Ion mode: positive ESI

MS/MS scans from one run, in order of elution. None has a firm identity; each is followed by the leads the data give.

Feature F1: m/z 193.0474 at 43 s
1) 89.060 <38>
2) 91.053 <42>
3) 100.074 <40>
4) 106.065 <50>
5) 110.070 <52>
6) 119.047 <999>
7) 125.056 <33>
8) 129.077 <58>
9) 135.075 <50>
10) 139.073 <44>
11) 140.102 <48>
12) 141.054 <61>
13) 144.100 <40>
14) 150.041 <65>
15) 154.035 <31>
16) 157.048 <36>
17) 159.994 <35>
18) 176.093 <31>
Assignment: Losses from the precursor: C2H2O3 to 119.047. Formula: undetermined. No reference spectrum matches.

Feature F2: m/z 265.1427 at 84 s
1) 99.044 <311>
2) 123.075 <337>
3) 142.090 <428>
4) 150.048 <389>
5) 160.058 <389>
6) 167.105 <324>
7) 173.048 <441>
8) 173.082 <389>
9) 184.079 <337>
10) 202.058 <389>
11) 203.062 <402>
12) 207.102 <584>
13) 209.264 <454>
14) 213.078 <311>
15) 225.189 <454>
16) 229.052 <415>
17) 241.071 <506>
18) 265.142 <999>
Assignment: Tentative composition C15H21O4+. Some main peaks are unassigned, so the spectrum may be mixed.

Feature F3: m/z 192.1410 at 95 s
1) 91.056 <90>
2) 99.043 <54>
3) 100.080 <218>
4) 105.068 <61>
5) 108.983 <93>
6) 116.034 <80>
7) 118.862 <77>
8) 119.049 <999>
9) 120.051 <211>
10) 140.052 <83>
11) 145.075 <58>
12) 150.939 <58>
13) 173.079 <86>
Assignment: Formula: undetermined. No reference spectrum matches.

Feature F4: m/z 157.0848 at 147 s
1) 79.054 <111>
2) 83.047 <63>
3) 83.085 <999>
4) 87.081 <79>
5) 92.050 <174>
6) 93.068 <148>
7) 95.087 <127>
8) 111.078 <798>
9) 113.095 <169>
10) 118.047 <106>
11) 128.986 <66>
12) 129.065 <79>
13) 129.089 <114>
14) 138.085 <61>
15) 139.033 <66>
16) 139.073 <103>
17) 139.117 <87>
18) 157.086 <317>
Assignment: Losses from the precursor: CO2 to 113.095, CH2O2 to 111.078, CH2O2 + H2O to 93.068, C2H2O3 to 83.085. Small ions: 129.065 C5H9N2O2+, 87.081 C5H11O+, 83.085 C6H11+, 79.054 C6H7+. Formula: undetermined. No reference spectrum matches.

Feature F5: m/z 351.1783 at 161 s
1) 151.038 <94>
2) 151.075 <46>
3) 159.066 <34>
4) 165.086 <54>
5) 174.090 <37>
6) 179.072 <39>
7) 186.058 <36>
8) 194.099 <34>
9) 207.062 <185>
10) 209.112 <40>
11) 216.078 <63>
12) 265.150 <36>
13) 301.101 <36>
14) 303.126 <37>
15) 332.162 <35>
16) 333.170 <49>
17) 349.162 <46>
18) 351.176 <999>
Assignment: Tentative composition C17H28NaO6+.

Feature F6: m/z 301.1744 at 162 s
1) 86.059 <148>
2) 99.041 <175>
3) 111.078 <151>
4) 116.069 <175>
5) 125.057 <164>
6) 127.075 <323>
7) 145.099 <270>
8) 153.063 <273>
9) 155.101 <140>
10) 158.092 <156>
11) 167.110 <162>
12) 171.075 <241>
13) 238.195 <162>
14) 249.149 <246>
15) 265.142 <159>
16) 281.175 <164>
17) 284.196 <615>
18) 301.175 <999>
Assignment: Tentative composition C14H25N2O5+. A better scan would help confirm this.

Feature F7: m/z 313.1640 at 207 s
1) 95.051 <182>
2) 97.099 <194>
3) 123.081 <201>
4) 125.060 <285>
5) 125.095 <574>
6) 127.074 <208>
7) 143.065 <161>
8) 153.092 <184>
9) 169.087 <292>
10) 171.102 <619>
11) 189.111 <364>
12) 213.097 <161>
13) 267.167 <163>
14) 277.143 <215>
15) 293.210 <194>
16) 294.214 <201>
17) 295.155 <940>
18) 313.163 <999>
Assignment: Tentative composition C16H25O6+.

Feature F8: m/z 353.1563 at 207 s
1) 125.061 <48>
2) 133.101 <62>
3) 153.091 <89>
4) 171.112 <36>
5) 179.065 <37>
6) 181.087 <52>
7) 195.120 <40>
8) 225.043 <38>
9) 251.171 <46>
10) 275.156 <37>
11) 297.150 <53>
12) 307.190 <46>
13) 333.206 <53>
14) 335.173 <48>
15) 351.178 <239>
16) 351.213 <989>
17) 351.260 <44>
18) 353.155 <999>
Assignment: Small ions: 153.091 C9H13O2+, 133.101 C10H13+. Formula: undetermined. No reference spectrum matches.
